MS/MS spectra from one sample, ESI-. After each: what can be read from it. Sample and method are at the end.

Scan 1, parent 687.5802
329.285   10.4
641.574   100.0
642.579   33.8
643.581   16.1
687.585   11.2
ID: Likely inorganic or metal-containing ion. Observed at 564 s.

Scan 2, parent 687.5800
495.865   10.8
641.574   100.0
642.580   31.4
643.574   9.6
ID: Likely inorganic or metal-containing ion. Observed at 566 s.

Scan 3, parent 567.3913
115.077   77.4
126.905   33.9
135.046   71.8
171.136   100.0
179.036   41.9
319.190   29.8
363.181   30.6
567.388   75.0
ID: Ion formula probably C32H55O8-. Observed at 567 s.

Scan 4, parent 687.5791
126.906   11.1
136.892   12.5
641.572   100.0 C39H77O6- (loss of CH2O2)
642.576   30.2
ID: Ion formula probably C40H79O8-. Observed at 568 s.

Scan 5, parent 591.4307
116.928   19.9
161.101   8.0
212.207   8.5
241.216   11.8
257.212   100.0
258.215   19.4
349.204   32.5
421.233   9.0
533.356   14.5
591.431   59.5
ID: Ranked ion formulas (unconfirmed): C32H63O7S- (46% of fragment height). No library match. Observed at 571 s.

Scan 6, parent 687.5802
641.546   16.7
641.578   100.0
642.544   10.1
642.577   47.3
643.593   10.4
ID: Likely inorganic or metal-containing ion. Observed at 571 s.

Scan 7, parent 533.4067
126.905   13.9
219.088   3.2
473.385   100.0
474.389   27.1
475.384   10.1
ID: Mass differences fit C2H4O2 to 473.385. Ranked ion formulas (unconfirmed): C29H57O8- (49% of fragment height). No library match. Observed at 573 s.

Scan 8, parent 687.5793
126.905   10.0
641.573   100.0 C39H77O6- (loss of CH2O2)
642.576   47.5
643.579   8.8
ID: Ion formula probably C40H79O8-. A better scan would help confirm this. Observed at 573 s.

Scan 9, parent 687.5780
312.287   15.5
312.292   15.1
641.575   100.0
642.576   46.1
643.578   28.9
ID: Likely inorganic or metal-containing ion. Observed at 575 s.

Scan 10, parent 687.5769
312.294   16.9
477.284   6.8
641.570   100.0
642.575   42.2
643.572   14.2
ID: Likely inorganic or metal-containing ion. Observed at 577 s.

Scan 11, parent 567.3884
113.023   38.3
135.045   46.1 C8H7O2-
161.060   65.2
171.139   74.8 C10H19O2-
237.147   40.9
255.156   40.0
263.129   100.0 C15H19O4-
311.224   60.9 C18H31O4-
319.193   58.3
363.185   61.7
393.264   46.9 C23H37O5- (loss of C9H18O3)
567.386   45.2 precursor
ID: Ion formula probably C32H55O8-. A better scan would help confirm this. Observed at 579 s.

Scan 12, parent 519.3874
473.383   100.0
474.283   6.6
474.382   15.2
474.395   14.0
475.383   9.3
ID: Mass differences fit CH2O2 to 473.383. Ranked ion formulas (unconfirmed): C32H55O3S- (43% of fragment height). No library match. Observed at 581 s.

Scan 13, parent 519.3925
473.385   100.0 C27H53O6- (loss of CH2O2)
473.424   12.4
474.387   65.2
475.374   12.4
ID: The ion is C28H55O8-. A better scan would help confirm this. Observed at 584 s.

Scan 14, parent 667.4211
300.044   15.2
339.326   27.2 C22H43O2-
449.255   29.6 C25H37O7-
667.422   100.0 precursor
ID: Ion formula probably C40H59O8-. Observed at 590 s.

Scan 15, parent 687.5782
134.895   12.5
312.290   33.3
641.574   100.0 C39H77O6- (loss of CH2O2)
642.575   51.6
643.580   9.3
ID: Ion formula probably C40H79O8-. A better scan would help confirm this. Observed at 591 s.

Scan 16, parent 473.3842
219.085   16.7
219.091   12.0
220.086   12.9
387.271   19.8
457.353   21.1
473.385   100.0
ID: Ion formula probably C27H53O6-. Another ion of the same compound would help confirm this. Observed at 592 s.

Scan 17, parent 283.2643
245.198   0.6
265.255   0.9 C18H33O- (loss of H2O)
283.264   100.0 precursor
ID: The ion is C18H35O2-. A better scan would help confirm this. Observed at 593 s.

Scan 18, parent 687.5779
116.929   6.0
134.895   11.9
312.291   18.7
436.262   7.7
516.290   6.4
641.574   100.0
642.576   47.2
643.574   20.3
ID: Likely inorganic or metal-containing ion. Observed at 593 s.

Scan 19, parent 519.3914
473.309   7.3
473.385   100.0 C27H53O6- (loss of CH2O2)
474.387   31.7
475.379   10.2
ID: The ion is C28H55O8-. A better scan would help confirm this. Observed at 594 s.

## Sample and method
Organism: Asparagopsis taxiformis
Acquired on: Bruker timsTOF
Preparation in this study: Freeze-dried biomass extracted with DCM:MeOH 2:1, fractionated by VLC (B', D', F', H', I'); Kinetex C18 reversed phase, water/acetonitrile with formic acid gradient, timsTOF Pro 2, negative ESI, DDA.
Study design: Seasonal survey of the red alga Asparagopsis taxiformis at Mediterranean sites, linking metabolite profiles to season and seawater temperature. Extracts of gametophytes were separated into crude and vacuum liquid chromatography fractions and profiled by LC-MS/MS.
Sampling year: 2022
Time: Summer
Material: gametophyte thalli
Study: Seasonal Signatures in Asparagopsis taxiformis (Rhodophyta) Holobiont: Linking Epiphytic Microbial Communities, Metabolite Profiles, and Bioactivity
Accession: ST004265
